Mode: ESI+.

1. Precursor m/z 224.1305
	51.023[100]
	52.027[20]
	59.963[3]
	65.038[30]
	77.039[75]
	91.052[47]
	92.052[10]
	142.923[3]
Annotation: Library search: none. Formula: undetermined. Fragments with one fitting formula: 51.023 C4H3+. It comes off at 0.2 min.

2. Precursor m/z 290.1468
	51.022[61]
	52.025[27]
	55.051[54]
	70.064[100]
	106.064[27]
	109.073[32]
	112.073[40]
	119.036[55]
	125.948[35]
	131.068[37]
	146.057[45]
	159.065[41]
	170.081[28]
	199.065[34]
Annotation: Best ion formula, uncertain: C13H21N3NaO3+. Another ion of the same compound would help confirm this. Estimated probability 0.75. It comes off at 0.9 min.
Fragment ions: 170.081: C8H12NO3+; 146.057: C7H9NNaO+; 112.073: C4H11NNaO+; 109.073: C4H10N2Na+; 106.064: C7H8N+; 70.064: C4H8N+

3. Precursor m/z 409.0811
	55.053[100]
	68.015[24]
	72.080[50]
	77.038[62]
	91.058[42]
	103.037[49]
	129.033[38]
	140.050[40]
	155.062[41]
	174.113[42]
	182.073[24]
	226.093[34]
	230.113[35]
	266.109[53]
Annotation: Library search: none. Ranked ion formulas (unconfirmed): C19H18N2NaO5S+ (score 0.09, explains 96%). Fragments with one fitting formula: 103.037 C4H7O3+, 72.080 C4H10N+, 55.053 C4H7+. It comes off at 1.8 min.

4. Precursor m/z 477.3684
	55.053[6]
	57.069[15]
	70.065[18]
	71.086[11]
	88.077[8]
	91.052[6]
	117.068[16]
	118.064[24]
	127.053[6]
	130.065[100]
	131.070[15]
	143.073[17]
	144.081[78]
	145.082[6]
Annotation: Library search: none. Ranked ion formulas (unconfirmed): C28H49N2O4+ (score 0.26, explains 83%). Fragments with one fitting formula: 144.081 C10H10N+, 88.077 C4H10NO+, 71.086 C5H11+, 70.065 C4H8N+, 57.069 C4H9+, 55.053 C4H7+. Possible markers: 70.065 (proline immonium). It comes off at 2.2 min.

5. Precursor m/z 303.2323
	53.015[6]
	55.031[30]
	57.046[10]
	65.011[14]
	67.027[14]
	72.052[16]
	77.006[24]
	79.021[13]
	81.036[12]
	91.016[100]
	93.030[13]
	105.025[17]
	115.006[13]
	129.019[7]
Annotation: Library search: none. Formula: undetermined. Fragments with one fitting formula: 67.027 C3H3N2+, 57.046 C2H5N2+. It comes off at 2.4 min.

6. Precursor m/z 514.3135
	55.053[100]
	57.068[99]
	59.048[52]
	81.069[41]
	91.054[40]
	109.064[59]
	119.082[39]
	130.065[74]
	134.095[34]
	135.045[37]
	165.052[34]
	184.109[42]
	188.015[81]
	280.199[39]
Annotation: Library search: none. Formula: undetermined. Fragments with one fitting formula: 130.065 C9H8N+, 59.048 C3H7O+, 57.068 C4H9+, 55.053 C4H7+. Possible markers: 130.065 (indole methylene). It comes off at 2.6 min.

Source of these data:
Species: Antarctic bacteria
Acquired on: Agilent QTOF
Project: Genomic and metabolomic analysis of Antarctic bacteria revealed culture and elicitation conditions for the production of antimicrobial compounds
